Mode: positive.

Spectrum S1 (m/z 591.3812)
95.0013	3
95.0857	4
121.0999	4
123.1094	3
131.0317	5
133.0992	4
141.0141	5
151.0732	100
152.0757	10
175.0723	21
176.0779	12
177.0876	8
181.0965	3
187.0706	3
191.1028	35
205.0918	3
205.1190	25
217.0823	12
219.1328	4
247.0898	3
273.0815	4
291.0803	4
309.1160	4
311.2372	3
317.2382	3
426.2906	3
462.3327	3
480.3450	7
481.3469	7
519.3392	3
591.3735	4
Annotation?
Best ion formula, uncertain: C36H51N2O5+. Another ion of the same compound would help confirm this. Some main peaks are unassigned, so the spectrum may be mixed. Observed at 7.3 min.

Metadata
Organism: Mus musculus
Acquired on: maXis
Preparation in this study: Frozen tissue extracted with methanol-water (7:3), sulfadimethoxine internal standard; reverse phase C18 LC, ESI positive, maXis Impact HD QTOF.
This injection: health: healthy; background: antibiotic treated (ampicillin, vancomycin, neomycin, metronidazole); material: caecum; method: C18 reverse phase, ESI positive, maXis Impact HD; treatment: gavage of Tyrosocholic acid; extract: methanol-water (7:3)
Project: Antibiotic Mice All Tissue
Accession: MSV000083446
